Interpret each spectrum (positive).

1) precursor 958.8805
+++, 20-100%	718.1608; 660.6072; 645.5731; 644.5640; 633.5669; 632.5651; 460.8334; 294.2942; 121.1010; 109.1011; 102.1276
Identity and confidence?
Ion formula probably C61H116NO6+. It comes off at 21.3 min. Energy setting: 30.

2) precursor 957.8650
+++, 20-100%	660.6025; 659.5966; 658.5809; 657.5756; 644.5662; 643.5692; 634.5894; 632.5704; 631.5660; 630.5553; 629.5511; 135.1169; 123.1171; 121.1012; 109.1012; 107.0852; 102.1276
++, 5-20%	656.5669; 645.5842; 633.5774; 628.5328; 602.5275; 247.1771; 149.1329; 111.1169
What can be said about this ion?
The ion is C61H114NO6+. What was isolated is the M+1 isotope of that ion. (p = 0.96). It comes off at 21.3 min. Energy setting: 30.

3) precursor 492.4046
+++, 20-100%	102.1275 [C6H16N+]
Best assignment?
Ion formula probably C30H54NO4+. (p = 0.76). It comes off at 21.3 min. Energy setting: 30.

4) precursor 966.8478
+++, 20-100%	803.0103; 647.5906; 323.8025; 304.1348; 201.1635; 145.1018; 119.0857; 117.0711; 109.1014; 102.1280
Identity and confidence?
Ion formula probably C62H112NO6+. It comes off at 21.3 min. Energy setting: 30.

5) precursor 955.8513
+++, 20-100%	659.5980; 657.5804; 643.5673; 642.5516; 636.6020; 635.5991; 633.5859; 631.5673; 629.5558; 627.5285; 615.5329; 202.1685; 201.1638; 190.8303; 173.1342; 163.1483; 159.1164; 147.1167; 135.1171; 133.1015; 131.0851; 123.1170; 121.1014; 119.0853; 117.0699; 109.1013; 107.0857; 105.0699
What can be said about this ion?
The ion is C61H112NO6+. Likely class: Glycerolipids. What was isolated is the M+1 isotope of that ion. (p = 0.98). It comes off at 21.3 min. Energy setting: 30.

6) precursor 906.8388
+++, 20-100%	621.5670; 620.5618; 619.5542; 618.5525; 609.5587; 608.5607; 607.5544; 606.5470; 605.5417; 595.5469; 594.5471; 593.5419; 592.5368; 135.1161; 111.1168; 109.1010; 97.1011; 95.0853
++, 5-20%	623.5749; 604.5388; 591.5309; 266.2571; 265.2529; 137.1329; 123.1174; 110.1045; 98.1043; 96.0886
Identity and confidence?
Ion formula probably C57H110NO6+. What was isolated is the M+2 isotope of that ion. It comes off at 21.3 min. Energy setting: 30.

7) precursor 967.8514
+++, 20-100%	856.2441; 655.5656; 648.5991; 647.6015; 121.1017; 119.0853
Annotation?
Ion formula probably C62H112NO6+. What was isolated is the M+1 isotope of that ion. It comes off at 21.3 min. Energy setting: 30.

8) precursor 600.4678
+++, 20-100%	177.1122 [C8H17O4+]; 133.0855 [C6H13O3+]; 89.0597 [C4H9O2+]
Annotation?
[M+NH4]+ of C30H62O10; probably Polidocanol, CCCCCCCCCCCCOCCOCCOCCOCCOCCOCCOCCOCCOCCO or a near isomer. Likely class: Organooxygen compounds. (p = 0.88). It comes off at 21.3 min. Energy setting: 30.
Structure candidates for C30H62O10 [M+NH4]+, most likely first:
Polidocanol, CCCCCCCCCCCCOCCOCCOCCOCCOCCOCCOCCOCCOCCO, p=88%
none of these, p=12%

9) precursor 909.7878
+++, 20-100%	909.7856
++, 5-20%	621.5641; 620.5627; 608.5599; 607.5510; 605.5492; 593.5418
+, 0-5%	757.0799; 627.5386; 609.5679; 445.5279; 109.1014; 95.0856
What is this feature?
Ion formula probably C57H106NaO6+. This scan alone may not settle the call. It comes off at 21.3 min. Energy setting: 30.

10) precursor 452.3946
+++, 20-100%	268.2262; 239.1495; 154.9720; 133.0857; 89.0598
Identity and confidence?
Ion C24H54NO6+, likely [M+NH4]+ of C24H50O6; structure open. It comes off at 21.3 min. Energy setting: 30.

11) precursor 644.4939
+++, 20-100%	177.1128; 133.0855 [C6H13O3+]; 89.0596 [C4H9O2+]
++, 5-20%	634.0767; 391.1157; 287.8041; 70.9218
Which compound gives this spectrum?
Ion C32H70NO11+, likely [M+NH4]+ of C32H66O11; structure open. This scan alone may not settle the call. (p = 0.83). It comes off at 21.3 min. Energy setting: 30.
Structure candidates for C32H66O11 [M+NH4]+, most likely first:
CCCCCCCCCCCCOCCOCCOCCOCCOCCOCCOCCOCCOCCOCCO, p=42%
CCCCCCOCCOCCOCCOCCOCCOCCOCCOCCOCCOCCOCCCCCC, p=9%
CCCCCCCOCCOCCOCCOCCOCCOCCOCCOCCOCCOCCOCCCCC, p=3%
none of these, p=46%

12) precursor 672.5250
+++, 20-100%	624.9117; 295.8159; 192.8879; 177.1121 [C8H17O4+]; 133.0862 [C6H13O3+]; 89.0598 [C4H9O2+]
Identity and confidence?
[M+NH4]+ of C34H70O11; a weak lead is CCCCCCCCCCCCCCOCCOCCOCCOCCOCCOCCOCCOCCOCCOCCO or something close to it. (p = 0.66). It comes off at 21.4 min. Energy setting: 30.
Structure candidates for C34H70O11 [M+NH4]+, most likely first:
CCCCCCCCCCCCCCOCCOCCOCCOCCOCCOCCOCCOCCOCCOCCO, p=66%
none of these, p=34%

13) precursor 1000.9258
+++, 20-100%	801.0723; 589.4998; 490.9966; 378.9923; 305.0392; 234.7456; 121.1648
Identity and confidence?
Ion formula probably C64H122NO6+. This scan alone may not settle the call. Some main peaks are unassigned, so the spectrum may be mixed. It comes off at 21.4 min. Energy setting: 30.

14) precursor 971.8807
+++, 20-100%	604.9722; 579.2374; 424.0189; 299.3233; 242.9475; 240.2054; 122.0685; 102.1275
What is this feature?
Ion formula probably C62H116NO6+. What was isolated is the M+1 isotope of that ion. It comes off at 21.4 min. Energy setting: 30.

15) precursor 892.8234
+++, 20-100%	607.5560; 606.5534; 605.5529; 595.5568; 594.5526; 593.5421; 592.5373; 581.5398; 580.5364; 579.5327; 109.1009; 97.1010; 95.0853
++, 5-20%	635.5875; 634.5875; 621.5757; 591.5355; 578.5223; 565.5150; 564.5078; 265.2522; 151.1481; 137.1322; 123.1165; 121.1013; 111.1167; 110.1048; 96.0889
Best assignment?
The ion is C56H108NO6+. What was isolated is the M+2 isotope of that ion. It comes off at 21.4 min. Energy setting: 30.

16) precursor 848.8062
+++, 20-100%	840.9901; 589.5406 [C38H71NO3+•]; 563.5094; 561.4922; 551.5377 [C36H71O3+]; 549.5037; 157.8867; 156.1857; 111.1171 [C8H15+]; 109.1017 [C8H13+]; 102.1275; 97.1013 [C7H13+]; 95.0854 [C7H11+]
Annotation?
The ion is C54H106NO5+. Likely class: Glycerolipids. (p = 0.95). It comes off at 21.4 min. Energy setting: 30.

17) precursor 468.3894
+++, 20-100%	465.1270; 406.9035; 283.1748 [C12H27O7+]; 177.1124; 133.0859; 89.0597; 88.1117
What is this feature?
Ion formula probably C24H54NO7+. (p = 0.77). It comes off at 21.4 min. Energy setting: 30.

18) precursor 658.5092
+++, 20-100%	177.1121 [C8H17O4+]; 133.0858 [C6H13O3+]; 89.0594 [C4H9O2+]
++, 5-20%	299.8250; 72.0398
Annotation?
Ion C33H72NO11+, likely [M+NH4]+ of C33H68O11; structure open. (p = 0.84). It comes off at 21.4 min. Energy setting: 30.
Structure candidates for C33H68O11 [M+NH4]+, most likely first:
C13-Alcohol-10-ethoxylate, CCCCCCCCCCCCCOCCOCCOCCOCCOCCOCCOCCOCCOCCOCCO, p=22%
none of these, p=78%

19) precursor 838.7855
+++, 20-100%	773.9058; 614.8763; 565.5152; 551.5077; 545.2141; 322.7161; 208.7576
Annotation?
Ion formula probably C52H104NO6+. Some main peaks are unassigned, so the spectrum may be mixed. It comes off at 21.4 min. Energy setting: 30.

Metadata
Species: Caenorhabditis elegans
Acquired on: Thermo Orbitrap ID-X Tribrid
Medium: NGM plates with OP50, 51 mM NaCl
Method: positive mode lipidomics, C18
Material: whole worms (day 1 adults)
Time: day 1 adult
Genotype: wild type
Sample metadata: sample source: C.Elegans tissue
Data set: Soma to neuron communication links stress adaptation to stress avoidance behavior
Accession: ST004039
